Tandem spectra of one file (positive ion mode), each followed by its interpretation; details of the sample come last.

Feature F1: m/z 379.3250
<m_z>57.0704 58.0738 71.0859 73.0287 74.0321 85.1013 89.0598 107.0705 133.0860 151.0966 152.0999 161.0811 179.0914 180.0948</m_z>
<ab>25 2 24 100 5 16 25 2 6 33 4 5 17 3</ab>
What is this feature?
C20H44NO5+; most likely C20H40O5 as [M+NH4]+. No structure assigned. What was isolated is the M+1 isotope of that ion. (p = 0.86). RT 343 s.

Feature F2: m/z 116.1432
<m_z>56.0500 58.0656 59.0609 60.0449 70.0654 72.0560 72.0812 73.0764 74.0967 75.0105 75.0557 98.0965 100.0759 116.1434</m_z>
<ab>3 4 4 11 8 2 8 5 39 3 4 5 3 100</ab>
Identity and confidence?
Ion formula probably C7H18N+. The call may need more than this one scan. (p = 0.79). RT 404 s.
Peak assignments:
- m/z 116.1434 C7H18N+ precursor
- m/z 74.0967 C4H12N+ (C3H6 lost)
- m/z 72.0812 C4H10N+ (C3H8 lost)
- m/z 58.0656 C3H8N+ (C4H10 lost)

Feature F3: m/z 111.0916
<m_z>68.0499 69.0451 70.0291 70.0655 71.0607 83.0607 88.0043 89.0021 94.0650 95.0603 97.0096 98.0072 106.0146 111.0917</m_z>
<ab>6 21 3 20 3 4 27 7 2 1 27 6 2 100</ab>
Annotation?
Composition C6H11N2+; not identified further. RT 433 s.

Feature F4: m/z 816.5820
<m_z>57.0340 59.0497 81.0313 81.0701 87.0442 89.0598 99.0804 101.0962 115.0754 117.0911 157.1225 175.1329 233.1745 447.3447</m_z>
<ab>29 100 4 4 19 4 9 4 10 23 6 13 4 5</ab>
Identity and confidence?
Low-mass fragments fit 157.1225 C9H17O2+, 87.0442 C4H7O2+, 59.0497 C3H7O+, 57.0340 C3H5O+. RT 451 s.

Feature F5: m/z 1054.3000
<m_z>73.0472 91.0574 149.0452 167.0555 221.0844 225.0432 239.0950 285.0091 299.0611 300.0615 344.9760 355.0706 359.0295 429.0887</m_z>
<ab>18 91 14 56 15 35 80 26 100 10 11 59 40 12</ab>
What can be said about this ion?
Likely siloxane background ion. (p = 0.95). RT 457 s.

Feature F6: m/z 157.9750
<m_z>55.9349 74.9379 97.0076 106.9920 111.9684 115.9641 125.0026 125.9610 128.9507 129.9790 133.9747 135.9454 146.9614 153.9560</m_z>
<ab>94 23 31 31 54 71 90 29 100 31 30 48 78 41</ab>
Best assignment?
Likely inorganic or metal-containing ion. (p = 0.80). RT 481 s.

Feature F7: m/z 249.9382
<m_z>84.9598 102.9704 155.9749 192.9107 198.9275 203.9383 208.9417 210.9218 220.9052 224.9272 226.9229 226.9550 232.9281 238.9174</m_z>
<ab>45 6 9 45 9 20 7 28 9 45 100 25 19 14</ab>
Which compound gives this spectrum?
Likely inorganic or metal-containing ion. (p = 0.80). RT 496 s.

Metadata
Sample origin: Homo sapiens
MS platform: Q Exactive
Material: urine
Extract: methanol
Clinical group: healthy
Method: C18 positive ESI, Q Exactive
Data set: Amerindians UrbanizationGradient
